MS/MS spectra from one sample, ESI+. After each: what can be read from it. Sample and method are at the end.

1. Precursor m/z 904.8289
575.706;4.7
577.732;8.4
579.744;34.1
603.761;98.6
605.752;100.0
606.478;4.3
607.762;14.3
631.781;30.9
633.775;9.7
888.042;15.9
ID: Best ion formula, uncertain: C57H110NO6+. A better scan would help confirm this. RT 72.4 min.

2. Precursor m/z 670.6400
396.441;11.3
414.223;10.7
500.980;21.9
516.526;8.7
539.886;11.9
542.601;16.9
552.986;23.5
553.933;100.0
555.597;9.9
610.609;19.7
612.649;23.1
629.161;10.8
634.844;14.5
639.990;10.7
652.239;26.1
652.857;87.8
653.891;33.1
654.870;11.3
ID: Reads as inorganic or metal-containing ion. Confidence 0.65. RT 73.4 min.

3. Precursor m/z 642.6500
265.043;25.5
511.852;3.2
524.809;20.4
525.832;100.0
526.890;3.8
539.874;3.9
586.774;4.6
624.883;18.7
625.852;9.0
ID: Reads as inorganic or metal-containing ion. Confidence 0.65. RT 67.6 min.

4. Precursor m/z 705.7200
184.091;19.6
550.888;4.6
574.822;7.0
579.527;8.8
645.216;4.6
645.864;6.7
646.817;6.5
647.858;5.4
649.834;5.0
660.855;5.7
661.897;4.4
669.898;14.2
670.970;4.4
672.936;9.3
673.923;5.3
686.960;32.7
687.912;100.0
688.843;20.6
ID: Best ion formula, uncertain: C46H93N2O2+. Another ion of the same compound would help confirm this. Some main peaks are unassigned, so the spectrum may be mixed. RT 68.4 min.

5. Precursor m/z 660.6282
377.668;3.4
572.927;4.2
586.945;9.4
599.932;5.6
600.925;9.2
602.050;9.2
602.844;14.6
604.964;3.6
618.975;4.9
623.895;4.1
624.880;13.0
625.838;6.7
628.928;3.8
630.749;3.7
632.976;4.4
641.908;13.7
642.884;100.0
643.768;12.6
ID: Reads as inorganic or metal-containing ion. Confidence 0.65. RT 67.0 min.

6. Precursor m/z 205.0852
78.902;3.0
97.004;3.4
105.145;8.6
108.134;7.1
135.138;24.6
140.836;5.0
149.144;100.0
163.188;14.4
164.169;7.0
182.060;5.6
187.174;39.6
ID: Composition C12H13O3+; not identified further. A better scan would help confirm this. Some main peaks are unassigned, so the spectrum may be mixed. RT 73.1 min.

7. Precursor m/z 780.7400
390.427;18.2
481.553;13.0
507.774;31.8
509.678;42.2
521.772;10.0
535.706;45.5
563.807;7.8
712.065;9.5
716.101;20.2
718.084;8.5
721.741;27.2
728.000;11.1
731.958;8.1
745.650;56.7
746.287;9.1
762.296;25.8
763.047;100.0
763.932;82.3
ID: Best ion formula, uncertain: C49H98NO5+. RT 71.3 min.

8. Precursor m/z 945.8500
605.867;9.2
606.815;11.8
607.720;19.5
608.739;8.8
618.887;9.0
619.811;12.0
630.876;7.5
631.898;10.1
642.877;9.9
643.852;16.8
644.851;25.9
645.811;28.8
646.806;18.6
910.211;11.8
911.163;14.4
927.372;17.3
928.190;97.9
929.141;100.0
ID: Best ion formula, uncertain: C59H113N2O6+. Another ion of the same compound would help confirm this. Some main peaks are unassigned, so the spectrum may be mixed. RT 72.1 min.

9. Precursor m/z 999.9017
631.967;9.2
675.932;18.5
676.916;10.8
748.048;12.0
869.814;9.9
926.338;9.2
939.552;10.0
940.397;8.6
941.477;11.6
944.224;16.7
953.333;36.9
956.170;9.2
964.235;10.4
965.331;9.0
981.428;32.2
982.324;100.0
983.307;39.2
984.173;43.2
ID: Best ion formula, uncertain: C63H119N2O6+. Another ion of the same compound would help confirm this. RT 72.9 min.

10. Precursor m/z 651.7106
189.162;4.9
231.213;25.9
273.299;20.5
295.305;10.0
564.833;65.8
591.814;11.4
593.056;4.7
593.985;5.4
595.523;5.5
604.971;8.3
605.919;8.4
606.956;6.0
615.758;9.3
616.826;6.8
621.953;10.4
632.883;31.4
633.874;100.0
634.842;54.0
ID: Reads as inorganic or metal-containing ion. Confidence 0.65. RT 67.3 min.

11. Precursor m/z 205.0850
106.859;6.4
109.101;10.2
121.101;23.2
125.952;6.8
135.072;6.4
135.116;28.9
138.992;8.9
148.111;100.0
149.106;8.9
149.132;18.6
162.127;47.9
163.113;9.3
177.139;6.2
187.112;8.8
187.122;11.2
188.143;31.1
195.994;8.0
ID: Small ions: 121.101 C9H13+, 109.101 C8H13+. RT 69.4 min.

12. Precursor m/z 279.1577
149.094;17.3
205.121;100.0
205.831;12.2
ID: Ion C16H23O4+, likely [M+H]+ of C16H22O4; structure open. Confidence 0.82. RT 71.6 min.
Fragment ions: 205.121 C13H17O2+ loss of C3H6O2

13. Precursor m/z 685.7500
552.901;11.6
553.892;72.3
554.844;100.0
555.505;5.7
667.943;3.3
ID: Reads as inorganic or metal-containing ion. Confidence 0.65. RT 67.9 min.

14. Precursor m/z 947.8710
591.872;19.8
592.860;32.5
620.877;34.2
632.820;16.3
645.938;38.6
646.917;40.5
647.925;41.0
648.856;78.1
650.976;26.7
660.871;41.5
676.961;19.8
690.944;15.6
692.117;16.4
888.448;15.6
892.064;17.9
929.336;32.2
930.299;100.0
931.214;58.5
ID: Best ion formula, uncertain: C59H115N2O6+. Another ion of the same compound would help confirm this. RT 72.8 min.

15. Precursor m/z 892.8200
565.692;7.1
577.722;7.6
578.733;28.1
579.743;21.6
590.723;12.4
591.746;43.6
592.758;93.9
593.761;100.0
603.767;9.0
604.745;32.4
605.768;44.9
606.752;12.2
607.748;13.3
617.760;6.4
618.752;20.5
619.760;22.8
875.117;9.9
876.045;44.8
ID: Best ion formula, uncertain: C56H108NO6+. The selected precursor is its M+2 isotope peak. RT 71.8 min.

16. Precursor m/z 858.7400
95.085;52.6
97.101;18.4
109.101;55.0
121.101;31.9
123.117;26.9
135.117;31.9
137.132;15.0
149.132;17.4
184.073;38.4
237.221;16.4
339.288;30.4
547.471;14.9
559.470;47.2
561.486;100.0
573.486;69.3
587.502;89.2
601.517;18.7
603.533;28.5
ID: Small ions: 149.132 C11H17+, 137.132 C10H17+, 135.117 C10H15+, 123.117 C9H15+, 121.101 C9H13+, 109.101 C8H13+, 97.101 C7H13+, 95.085 C7H11+. RT 69.7 min.

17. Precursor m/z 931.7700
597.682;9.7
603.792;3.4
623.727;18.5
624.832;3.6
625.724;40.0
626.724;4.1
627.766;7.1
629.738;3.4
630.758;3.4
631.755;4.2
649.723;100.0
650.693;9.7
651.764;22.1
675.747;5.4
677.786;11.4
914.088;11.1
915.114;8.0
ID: Composition C59H104NaO6+; not identified further. A better scan would help confirm this. RT 71.2 min.

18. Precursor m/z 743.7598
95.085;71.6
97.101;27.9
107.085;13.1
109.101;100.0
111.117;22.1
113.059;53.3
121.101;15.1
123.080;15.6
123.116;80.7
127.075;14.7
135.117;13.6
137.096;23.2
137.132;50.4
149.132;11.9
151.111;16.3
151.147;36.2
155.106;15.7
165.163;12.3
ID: Tentative formulas, best first: C51H99O2+ (100% of fragment height). Top candidate: [M+H]+ of C51H98O2. Assuming C51H99O2+: peaks explained: 165.163 C12H21+, 155.106 C9H15O2+, 151.147 C11H19+, 151.111 C10H15O+, 149.132 C11H17+, 137.132 C10H17+, 137.096 C9H13O+, 135.117 C10H15+, 127.075 C7H11O2+, 123.116 C9H15+, 123.080 C8H11O+, 121.101 C9H13+, 113.059 C6H9O2+, 111.117 C8H15+, 109.101 C8H13+, 107.085 C8H11+, 97.101 C7H13+, 95.085 C7H11+. RT 70.6 min.

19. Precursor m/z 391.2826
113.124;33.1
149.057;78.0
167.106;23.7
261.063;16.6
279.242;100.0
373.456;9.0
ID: Best ion formula, uncertain: C24H39O4+. Some main peaks are unassigned, so the spectrum may be mixed. RT 69.4 min.

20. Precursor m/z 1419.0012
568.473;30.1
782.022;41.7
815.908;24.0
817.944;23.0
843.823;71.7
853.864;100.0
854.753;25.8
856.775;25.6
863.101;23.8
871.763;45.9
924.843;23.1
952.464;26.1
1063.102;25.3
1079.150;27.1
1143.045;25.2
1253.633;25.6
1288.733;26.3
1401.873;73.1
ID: Best ion formula, uncertain: C77H146NO17P2+. Some main peaks are unassigned, so the spectrum may be mixed. RT 68.3 min.

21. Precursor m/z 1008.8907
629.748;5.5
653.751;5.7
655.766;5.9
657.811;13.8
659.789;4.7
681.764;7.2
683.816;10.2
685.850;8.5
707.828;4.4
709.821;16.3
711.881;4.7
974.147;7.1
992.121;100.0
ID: Best ion formula, uncertain: C65H118NO6+. Some main peaks are unassigned, so the spectrum may be mixed. RT 72.6 min.

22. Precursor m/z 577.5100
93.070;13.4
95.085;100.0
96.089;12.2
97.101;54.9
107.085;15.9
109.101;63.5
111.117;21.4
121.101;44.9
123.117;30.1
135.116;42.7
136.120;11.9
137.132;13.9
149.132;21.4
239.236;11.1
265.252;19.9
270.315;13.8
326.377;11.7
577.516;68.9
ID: Small ions: 149.132 C11H17+, 137.132 C10H17+, 135.116 C10H15+, 123.117 C9H15+, 121.101 C9H13+, 111.117 C8H15+, 109.101 C8H13+, 107.085 C8H11+, 97.101 C7H13+, 95.085 C7H11+, 93.070 C7H9+. RT 69.9 min.

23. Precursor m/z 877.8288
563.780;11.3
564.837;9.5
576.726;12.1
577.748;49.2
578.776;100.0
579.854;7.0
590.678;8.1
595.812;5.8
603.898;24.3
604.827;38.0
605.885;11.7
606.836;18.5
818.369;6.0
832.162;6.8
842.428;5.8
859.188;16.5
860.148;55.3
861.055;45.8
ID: Best ion formula, uncertain: C55H109N2O5+. Another ion of the same compound would help confirm this. RT 72.7 min.

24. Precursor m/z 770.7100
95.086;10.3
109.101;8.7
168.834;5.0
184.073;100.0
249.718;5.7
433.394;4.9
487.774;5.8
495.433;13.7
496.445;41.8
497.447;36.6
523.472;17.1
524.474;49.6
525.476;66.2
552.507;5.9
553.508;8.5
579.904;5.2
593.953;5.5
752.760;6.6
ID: Small ions: 109.101 C8H13+, 95.086 C7H11+. RT 69.7 min.

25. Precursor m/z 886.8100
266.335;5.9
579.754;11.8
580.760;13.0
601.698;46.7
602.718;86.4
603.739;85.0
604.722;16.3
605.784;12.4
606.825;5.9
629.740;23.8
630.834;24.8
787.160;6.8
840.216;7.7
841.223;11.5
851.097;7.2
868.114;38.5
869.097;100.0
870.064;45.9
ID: Best ion formula, uncertain: C57H106NO5+. The selected precursor is its M+2 isotope peak. RT 71.9 min.

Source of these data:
Species: Homo sapiens
Mass spectrometer: LTQ Orbitrap Velos
Run details: method: lipidomics LC-MS/MS positive mode, HSS T3 column, LTQ Orbitrap Velos; treatment: icMERS-CoV infection; time: 36 h; material: primary human airway epithelial cells
Study: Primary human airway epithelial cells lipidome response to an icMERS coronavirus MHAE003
